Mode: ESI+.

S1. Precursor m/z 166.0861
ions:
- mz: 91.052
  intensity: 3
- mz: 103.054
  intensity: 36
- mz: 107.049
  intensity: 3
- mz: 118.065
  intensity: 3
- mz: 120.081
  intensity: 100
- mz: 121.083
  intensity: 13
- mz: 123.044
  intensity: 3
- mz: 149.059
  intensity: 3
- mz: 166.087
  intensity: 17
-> [M+H]+ of C9H11NO2; best candidate, uncertain: Phenylalanine, NC(Cc1ccccc1)C(=O)O. Likely class: Carboxylic acids and derivatives. RT 0.5 min.
Chance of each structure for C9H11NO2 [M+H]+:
Phenylalanine, NC(Cc1ccccc1)C(=O)O: 0.62
none of these: 0.38
Annotated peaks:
103.054: C8H7+ (CH5NO2 lost)
120.081: C8H10N+ (CH2O2 lost)
166.087: C9H12NO2+ (precursor)

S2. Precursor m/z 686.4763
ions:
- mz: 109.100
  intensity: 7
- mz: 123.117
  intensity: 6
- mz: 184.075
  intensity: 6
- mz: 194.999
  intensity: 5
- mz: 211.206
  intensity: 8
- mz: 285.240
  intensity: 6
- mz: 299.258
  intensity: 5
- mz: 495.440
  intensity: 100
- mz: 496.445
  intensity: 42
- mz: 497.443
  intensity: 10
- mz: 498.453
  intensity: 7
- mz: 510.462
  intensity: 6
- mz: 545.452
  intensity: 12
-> Tentative composition C37H69NO8P+. RT 11.8 min.
Annotated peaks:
123.117: C9H15+
184.075: C12H10NO+
211.206: C14H27O+
299.258: C18H35O3+
495.440: C31H59O4+ (C6H10NO4P lost)
498.453: C30H60NO4+ (C7H9O4P lost)

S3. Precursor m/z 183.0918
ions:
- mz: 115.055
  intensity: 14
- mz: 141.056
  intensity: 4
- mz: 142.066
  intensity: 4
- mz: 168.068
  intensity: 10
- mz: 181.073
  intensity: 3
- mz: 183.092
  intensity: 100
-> [M+H]+ of C12H10N2; best candidate, uncertain: Harman, Cc1nccc2c1[nH]c1ccccc12. RT 4.3 min.
Chance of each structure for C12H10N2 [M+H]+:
Harman, Cc1nccc2c1[nH]c1ccccc12: 0.57
none of these: 0.43
Annotated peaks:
115.055: C9H7+ (C3H4N2 lost)
168.068: C11H8N2+•
183.092: C12H11N2+ (precursor)

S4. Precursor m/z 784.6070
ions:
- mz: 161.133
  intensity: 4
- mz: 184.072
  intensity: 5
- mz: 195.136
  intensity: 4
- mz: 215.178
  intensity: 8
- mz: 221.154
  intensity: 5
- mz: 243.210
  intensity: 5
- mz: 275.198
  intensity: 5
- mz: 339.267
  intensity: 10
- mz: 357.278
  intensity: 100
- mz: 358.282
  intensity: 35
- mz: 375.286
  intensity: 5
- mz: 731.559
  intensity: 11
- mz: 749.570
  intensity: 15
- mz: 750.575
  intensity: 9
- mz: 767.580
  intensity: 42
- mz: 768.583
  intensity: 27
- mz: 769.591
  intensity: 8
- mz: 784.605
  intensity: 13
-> Likely CC(CCC(=O)O)C1CCC2C3C(O)CC4CC(OC(=O)CCC(C)C5CCC6C7CCC8CC(O)CCC8(C)C7CC(O)C56C)CCC4(C)C3CCC12C or a close isomer (C48H78O7, [M+NH4]+). Likely class: Steroids and steroid derivatives. RT 11.4 min.
Chance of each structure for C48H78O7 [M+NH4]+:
CC(CCC(=O)O)C1CCC2C3C(O)CC4CC(OC(=O)CCC(C)C5CCC6C7CCC8CC(O)CCC8(C)C7CC(O)C56C)CCC4(C)C3CCC12C: 0.19
CC(CCC(=O)OC1CCC2(C)C(C1)CC(O)C1C2CCC2(C)C(C(C)CCC(=O)O)CCC12)C1CCC2C3C(O)CC4CC(O)CCC4(C)C3CCC12C: 0.12
CC(CCC(=O)OC1CC2CC(O)CCC2(C)C2CCC3(C)C(C(C)CCC(=O)O)CCC3C12)C1CCC2C3C(O)CC4CC(O)CCC4(C)C3CCC12C: 0.04
CC(CCC(=O)OC(=O)CCC(C)C1CCC2C3C(O)CC4CC(O)CCC4(C)C3CCC12C)C1CCC2C3C(O)CC4CC(O)CCC4(C)C3CCC12C: 0.04
CC(CCC(=O)OC1CCC2(C)C(CCC3C2CC(O)C2(C)C(C(C)CCC(=O)O)CCC32)C1)C1CCC2C3CCC4CC(O)CCC4(C)C3CC(O)C12C: 0.03
none of these: 0.58
Annotated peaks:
161.133: C12H17+
221.154: C14H21O2+
243.210: C18H27+
357.278: C24H37O2+
731.559: C48H75O5+ (2 H2O + NH3 lost)
749.570: C48H77O6+ (H2O + NH3 lost)
767.580: C48H79O7+ (NH3 lost)
784.605: C48H82NO7+ (precursor)

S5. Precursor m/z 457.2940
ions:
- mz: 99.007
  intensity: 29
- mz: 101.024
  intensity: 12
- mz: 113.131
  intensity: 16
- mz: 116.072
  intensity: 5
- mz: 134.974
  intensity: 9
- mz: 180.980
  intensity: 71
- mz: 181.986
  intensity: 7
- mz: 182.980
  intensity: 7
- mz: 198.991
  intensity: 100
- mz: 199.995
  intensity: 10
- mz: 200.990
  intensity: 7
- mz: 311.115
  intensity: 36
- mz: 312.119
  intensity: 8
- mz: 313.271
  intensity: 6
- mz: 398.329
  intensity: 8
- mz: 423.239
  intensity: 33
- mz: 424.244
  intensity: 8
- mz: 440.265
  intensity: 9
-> Fragments with one fitting formula: 101.024 C4H5O3+, 99.007 C4H3O3+. Tentative formulas, best first: C23H42ClN4O3+, score 0.11. RT 8.2 min.

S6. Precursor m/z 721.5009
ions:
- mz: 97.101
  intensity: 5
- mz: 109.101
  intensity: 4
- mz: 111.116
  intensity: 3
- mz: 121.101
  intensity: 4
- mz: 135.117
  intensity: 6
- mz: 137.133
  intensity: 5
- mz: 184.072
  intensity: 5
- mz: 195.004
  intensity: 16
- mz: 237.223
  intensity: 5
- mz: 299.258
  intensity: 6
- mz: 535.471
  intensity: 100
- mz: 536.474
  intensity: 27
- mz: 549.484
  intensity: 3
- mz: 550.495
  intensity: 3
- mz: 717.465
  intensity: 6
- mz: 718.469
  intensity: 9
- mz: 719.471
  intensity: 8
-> C38H74O10P+; most likely C38H73O10P as [M+H]+. No structure assigned. RT 12.2 min.
Annotated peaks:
97.101: C7H13+
121.101: C9H13+
135.117: C10H15+
137.133: C10H17+
299.258: C18H35O3+
535.471: C34H63O4+ (C4H11O6P lost)

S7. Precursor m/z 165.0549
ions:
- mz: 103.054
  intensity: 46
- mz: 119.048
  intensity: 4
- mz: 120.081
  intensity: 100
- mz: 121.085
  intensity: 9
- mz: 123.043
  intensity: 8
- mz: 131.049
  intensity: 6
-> Fragments with one fitting formula: 103.054 C8H7+. RT 0.6 min.

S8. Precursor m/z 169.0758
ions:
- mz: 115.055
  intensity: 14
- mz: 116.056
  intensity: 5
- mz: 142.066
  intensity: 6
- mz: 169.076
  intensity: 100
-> Tentative composition C11H9N2+. The call may need more than this one scan. RT 4.2 min.
Chance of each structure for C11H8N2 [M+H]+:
Norharman, c1ccc2c(c1)[nH]c1cnccc12: 0.19
none of these: 0.81
Annotated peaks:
115.055: C9H7+ (C2H2N2 lost)
169.076: C11H9N2+ (precursor)

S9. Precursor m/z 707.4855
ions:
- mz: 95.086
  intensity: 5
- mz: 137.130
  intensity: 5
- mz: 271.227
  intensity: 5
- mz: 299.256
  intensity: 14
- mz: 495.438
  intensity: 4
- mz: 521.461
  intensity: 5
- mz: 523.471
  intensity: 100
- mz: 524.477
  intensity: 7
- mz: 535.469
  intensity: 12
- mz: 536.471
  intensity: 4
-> Tentative composition C37H72O10P+. RT 12.3 min.
Annotated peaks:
95.086: C7H11+
271.227: C16H31O3+
523.471: C33H63O4+ (C4H9O6P lost)

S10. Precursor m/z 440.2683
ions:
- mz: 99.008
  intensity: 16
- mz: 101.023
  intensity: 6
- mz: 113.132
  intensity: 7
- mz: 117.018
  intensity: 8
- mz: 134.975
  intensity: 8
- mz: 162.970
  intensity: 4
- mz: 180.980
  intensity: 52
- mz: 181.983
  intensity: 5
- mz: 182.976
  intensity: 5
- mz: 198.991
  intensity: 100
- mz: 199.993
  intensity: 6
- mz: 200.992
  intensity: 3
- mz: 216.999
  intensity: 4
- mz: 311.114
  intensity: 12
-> Likely Docusate, CCCCC(CC)COC(=O)CC(C(=O)OCC(CC)CCCC)S(=O)(=O)O or a close isomer (C20H38O7S, [M+NH4]+). Likely class: Fatty Acyls. RT 8.5 min.
Chance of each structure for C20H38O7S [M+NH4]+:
Docusate, CCCCC(CC)COC(=O)CC(C(=O)OCC(CC)CCCC)S(=O)(=O)O: 0.32
1,4-di(octan-3-yloxy)-1,4-dioxobutane-2-sulfonic acid, CCCCCC(CC)OC(=O)CC(C(=O)OC(CC)CCCCC)S(=O)(=O)O: 0.04
1,4-dioctoxy-1,4-dioxobutane-2-sulfonic acid, CCCCCCCCOC(=O)CC(C(=O)OCCCCCCCC)S(=O)(=O)O: 0.03
none of these: 0.61
Annotated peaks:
99.008: C4H3O3+
101.023: C4H5O3+
113.132: C8H17+
117.018: C4H5O4+
134.975: C3H3O4S+
162.970: C4H3O5S+
180.980: C4H5O6S+
198.991: C4H7O7S+

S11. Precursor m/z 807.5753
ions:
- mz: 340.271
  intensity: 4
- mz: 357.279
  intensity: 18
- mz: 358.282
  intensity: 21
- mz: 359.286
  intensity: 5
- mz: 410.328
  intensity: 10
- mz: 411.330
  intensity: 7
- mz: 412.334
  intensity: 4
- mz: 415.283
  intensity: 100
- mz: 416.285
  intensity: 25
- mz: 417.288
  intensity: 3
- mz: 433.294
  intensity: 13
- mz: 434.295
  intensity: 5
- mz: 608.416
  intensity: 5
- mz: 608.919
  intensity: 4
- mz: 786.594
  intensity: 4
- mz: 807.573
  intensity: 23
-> Ion formula C48H80NaO8+; adduct and structure open. This scan alone may not settle the call. RT 7.6 min.
Annotated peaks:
357.279: C24H37O2+
807.573: C48H80NaO8+ (precursor)

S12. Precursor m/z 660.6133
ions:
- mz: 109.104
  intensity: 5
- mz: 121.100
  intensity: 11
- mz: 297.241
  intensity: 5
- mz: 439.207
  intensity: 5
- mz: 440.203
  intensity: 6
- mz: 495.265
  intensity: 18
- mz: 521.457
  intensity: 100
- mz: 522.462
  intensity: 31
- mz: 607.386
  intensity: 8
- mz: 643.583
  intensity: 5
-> Fragments with one fitting formula: 121.100 C9H13+. Tentative formulas, best first: C39H82NO6+, score 0.14. RT 12.6 min.

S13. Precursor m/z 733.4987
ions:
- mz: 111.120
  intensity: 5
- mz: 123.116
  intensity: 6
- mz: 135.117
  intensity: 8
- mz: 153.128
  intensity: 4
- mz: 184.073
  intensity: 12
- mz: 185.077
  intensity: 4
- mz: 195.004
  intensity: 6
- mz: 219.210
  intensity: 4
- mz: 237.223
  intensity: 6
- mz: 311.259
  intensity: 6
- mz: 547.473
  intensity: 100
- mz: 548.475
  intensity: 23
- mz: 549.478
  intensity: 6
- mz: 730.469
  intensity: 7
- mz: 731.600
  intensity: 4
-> Fragments with one fitting formula: 135.117 C10H15+, 123.116 C9H15+. RT 11.9 min.

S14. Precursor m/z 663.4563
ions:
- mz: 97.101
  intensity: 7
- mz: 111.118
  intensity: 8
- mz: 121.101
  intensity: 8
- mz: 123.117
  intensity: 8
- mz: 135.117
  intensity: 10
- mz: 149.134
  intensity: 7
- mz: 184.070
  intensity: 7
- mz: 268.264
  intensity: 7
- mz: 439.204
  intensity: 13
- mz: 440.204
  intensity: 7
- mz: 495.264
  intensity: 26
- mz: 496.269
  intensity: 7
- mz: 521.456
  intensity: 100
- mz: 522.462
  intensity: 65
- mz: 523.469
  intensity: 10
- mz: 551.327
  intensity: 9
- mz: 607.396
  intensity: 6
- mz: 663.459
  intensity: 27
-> Tentative composition C42H64O4P+. RT 12.6 min.

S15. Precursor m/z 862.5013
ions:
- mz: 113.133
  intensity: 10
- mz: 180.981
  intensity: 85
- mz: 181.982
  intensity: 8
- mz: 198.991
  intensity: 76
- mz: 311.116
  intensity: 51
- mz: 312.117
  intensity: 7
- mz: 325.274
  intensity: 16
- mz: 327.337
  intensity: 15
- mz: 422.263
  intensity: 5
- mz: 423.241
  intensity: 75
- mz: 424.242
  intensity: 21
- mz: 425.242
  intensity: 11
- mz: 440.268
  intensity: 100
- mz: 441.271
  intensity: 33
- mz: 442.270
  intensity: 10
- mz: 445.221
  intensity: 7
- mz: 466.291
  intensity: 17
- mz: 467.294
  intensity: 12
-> [2M+NH4]+ of C20H38O7S; best candidate, uncertain: Docusate, CCCCC(CC)COC(=O)CC(C(=O)OCC(CC)CCCC)S(=O)(=O)O. Likely class: Fatty Acyls. This ion alone may not settle the call. RT 8.0 min.
Annotated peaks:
113.133: C8H17+
180.981: C4H5O6S+
198.991: C4H7O7S+
311.116: C12H23O7S+
325.274: C20H37O3+
440.268: C20H42NO7S+
467.294: C33H39O2+

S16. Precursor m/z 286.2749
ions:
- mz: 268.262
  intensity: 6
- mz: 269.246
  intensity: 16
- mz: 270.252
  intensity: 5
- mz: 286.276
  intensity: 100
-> C17H36NO2+; most likely C17H35NO2 as [M+H]+. No structure assigned. RT 8.8 min.

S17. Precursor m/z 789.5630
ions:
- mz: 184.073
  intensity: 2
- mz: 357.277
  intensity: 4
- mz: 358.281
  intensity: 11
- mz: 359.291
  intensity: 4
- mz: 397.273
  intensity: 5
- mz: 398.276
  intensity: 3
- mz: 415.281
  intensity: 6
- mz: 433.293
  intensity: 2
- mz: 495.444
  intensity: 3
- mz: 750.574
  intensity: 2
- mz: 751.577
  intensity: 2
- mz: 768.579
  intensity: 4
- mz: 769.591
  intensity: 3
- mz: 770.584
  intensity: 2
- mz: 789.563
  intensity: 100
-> Tentative composition C48H78NaO7+. This ion alone may not settle the call. RT 11.4 min.

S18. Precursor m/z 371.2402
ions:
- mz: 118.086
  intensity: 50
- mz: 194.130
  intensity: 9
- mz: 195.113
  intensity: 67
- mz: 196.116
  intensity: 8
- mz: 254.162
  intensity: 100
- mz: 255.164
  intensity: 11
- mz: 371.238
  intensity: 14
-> Fragments with one fitting formula: 118.086 C5H12NO2+. RT 1.1 min.

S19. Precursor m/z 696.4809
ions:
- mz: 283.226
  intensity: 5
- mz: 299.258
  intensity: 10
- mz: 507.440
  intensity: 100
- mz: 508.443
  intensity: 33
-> C35H71NO10P+; most likely C35H67O10P as [M+NH4]+. No structure assigned. Likely class: Glycerophospholipids. RT 11.6 min.
Annotated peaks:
283.226: C17H31O3+
299.258: C18H35O3+
507.440: C32H59O4+ (C3H12NO6P lost)

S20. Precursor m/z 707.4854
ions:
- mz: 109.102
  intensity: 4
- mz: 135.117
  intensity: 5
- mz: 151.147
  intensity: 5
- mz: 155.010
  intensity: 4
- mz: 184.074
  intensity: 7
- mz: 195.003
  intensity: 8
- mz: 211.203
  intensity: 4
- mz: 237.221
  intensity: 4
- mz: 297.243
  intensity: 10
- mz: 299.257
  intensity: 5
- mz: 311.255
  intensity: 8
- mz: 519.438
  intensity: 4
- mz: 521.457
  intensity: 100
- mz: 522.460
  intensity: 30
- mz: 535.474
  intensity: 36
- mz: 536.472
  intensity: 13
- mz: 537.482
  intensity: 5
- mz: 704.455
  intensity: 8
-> Tentative composition C37H72O10P+. RT 11.7 min.
Annotated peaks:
135.117: C10H15+
297.243: C18H33O3+
299.257: C18H35O3+
521.457: C33H61O4+ (C4H11O6P lost)
535.474: C34H63O4+ (C3H9O6P lost)

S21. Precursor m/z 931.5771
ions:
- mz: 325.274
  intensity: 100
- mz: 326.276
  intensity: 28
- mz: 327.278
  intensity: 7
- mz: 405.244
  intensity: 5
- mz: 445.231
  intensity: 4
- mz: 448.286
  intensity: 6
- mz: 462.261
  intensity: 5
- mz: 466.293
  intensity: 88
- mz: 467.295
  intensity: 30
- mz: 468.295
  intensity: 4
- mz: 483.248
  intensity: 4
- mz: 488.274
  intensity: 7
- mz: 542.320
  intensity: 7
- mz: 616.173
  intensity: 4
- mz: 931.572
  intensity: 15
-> Tentative composition C44H89N2O14P2+. RT 7.8 min.
Annotated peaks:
325.274: C20H37O3+
448.286: C29H38NO3+
462.261: C22H41NO7P+
931.572: C44H89N2O14P2+ (precursor)

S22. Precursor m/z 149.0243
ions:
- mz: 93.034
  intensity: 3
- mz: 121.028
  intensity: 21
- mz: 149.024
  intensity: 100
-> Ion formula C8H5O3+; adduct and structure open. RT 8.8 min.
Annotated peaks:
93.034: C6H5O+ (C2O2 lost)
121.028: C7H5O2+ (CO lost)
149.024: C8H5O3+ (precursor)

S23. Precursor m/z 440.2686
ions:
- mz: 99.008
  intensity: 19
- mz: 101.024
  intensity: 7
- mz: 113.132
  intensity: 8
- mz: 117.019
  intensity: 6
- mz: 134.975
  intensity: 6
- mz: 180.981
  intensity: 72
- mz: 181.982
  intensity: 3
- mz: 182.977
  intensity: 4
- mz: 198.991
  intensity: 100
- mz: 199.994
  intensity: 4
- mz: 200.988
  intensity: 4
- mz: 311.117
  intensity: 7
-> Likely Docusate, CCCCC(CC)COC(=O)CC(C(=O)OCC(CC)CCCC)S(=O)(=O)O or a close isomer (C20H38O7S, [M+NH4]+). Likely class: Fatty Acyls. RT 8.0 min.
Chance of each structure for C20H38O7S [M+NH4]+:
Docusate, CCCCC(CC)COC(=O)CC(C(=O)OCC(CC)CCCC)S(=O)(=O)O: 0.32
1,4-di(octan-3-yloxy)-1,4-dioxobutane-2-sulfonic acid, CCCCCC(CC)OC(=O)CC(C(=O)OC(CC)CCCCC)S(=O)(=O)O: 0.04
1,4-dioctoxy-1,4-dioxobutane-2-sulfonic acid, CCCCCCCCOC(=O)CC(C(=O)OCCCCCCCC)S(=O)(=O)O: 0.03
none of these: 0.61
Annotated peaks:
99.008: C4H3O3+
101.024: C4H5O3+
113.132: C8H17+
117.019: C4H5O4+
134.975: C3H3O4S+
180.981: C4H5O6S+
198.991: C4H7O7S+
311.117: C12H23O7S+ (C8H19N lost)

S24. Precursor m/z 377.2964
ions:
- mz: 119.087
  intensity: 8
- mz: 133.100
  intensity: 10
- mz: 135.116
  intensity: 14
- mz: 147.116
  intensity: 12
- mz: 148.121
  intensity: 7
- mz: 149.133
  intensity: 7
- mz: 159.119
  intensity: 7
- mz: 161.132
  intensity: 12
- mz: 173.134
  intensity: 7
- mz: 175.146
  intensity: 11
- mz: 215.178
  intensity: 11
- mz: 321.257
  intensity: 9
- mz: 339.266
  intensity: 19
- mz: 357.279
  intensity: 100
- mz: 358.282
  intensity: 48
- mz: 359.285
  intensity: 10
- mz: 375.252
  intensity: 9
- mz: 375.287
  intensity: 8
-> Fragments with one fitting formula: 161.132 C12H17+, 149.133 C11H17+, 135.116 C10H15+. RT 7.7 min.

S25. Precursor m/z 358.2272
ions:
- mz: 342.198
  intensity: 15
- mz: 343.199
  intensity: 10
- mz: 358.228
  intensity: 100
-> Ion formula C24H28N3+; adduct and structure open. RT 7.1 min.
Chance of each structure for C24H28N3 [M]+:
CNc1ccc(C(=C2C=CC(=[N+](C)C)C=C2)c2ccc(N(C)C)cc2)cc1: 0.18
none of these: 0.82
Annotated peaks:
342.198: C23H24N3+ (CH4 lost)
358.228: C24H28N3+ (precursor)

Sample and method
Organism: Stenotrophomonas
Acquired on: maXis 4G
Material: microbial isolate extract
Study: Subset of metabolome from diseased human lung for protocol example
Keywords: diseased human lung metabolome
